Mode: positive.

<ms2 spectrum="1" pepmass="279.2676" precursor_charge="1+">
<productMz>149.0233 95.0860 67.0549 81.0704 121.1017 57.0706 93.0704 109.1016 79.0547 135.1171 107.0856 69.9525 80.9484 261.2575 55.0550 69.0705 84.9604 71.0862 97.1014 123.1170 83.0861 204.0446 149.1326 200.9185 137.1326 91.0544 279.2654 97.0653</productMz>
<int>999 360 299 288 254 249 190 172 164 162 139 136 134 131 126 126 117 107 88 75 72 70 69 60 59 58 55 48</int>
<ion>"" "C7H11+" "C5H7+" "C6H9+" "C9H13+" "C4H9+" "C7H9+" "C8H13+" "C6H7+" "C10H15+" "C8H11+" "" "" "C19H33+ (loss of H2O)" "C4H7+" "C5H9+" "" "C5H11+" "C7H13+" "C9H15+" "C6H11+" "" "C11H17+" "" "C10H17+" "C7H7+" "" "C6H9O+"</ion>
</ms2>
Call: Composition C19H35O+; not identified further. Observed at 447 s.

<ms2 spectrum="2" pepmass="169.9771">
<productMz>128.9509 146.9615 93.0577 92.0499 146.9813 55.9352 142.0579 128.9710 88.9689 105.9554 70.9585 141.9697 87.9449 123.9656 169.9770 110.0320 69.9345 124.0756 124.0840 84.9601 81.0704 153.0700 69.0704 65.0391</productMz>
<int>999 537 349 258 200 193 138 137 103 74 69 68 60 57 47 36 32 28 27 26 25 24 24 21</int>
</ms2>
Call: Reads as inorganic or metal-containing ion. Observed at 448 s.

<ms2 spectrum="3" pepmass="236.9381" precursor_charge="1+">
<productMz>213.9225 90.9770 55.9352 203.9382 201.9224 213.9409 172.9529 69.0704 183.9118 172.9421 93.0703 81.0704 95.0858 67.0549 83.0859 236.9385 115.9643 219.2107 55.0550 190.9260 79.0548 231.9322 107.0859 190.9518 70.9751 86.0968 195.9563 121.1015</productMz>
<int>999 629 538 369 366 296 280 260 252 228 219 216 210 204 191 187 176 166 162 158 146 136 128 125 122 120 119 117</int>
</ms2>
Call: Reads as inorganic or metal-containing ion. A better scan would help confirm this. Observed at 450 s.

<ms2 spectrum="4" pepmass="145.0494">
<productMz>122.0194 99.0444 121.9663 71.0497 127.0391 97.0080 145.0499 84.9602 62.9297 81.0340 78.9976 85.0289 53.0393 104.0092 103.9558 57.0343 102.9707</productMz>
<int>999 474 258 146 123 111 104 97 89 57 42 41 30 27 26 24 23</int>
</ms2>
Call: Composition C6H9O4+; not identified further. Some main peaks are unassigned, so the spectrum may be mixed. Observed at 449 s.

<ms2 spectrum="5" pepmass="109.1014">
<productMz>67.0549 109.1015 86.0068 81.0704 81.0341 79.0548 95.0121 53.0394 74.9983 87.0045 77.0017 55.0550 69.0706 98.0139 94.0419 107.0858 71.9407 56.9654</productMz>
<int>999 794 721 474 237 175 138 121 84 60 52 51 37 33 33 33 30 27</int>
<ion>"C5H7+ (loss of C3H6)" "precursor" "" "C6H9+ (loss of C2H4)" "" "C6H7+ (loss of C2H6)" "" "C4H5+ (loss of C4H8)" "" "" "" "C4H7+ (loss of C4H6)" "" "" "" "" "" ""</ion>
</ms2>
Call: Best ion formula, uncertain: C8H13+. Observed at 448 s.

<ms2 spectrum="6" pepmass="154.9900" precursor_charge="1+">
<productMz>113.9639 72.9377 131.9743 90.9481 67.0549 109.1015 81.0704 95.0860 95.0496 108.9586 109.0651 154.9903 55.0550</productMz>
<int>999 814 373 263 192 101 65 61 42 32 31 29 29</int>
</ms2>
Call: Reads as inorganic or metal-containing ion. Observed at 448 s.

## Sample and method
Instrument: Q Exactive Plus
Preparation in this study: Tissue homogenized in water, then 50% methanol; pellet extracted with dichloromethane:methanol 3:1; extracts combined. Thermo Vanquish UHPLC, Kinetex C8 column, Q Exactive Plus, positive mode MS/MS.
Run type: pooled QC
Method: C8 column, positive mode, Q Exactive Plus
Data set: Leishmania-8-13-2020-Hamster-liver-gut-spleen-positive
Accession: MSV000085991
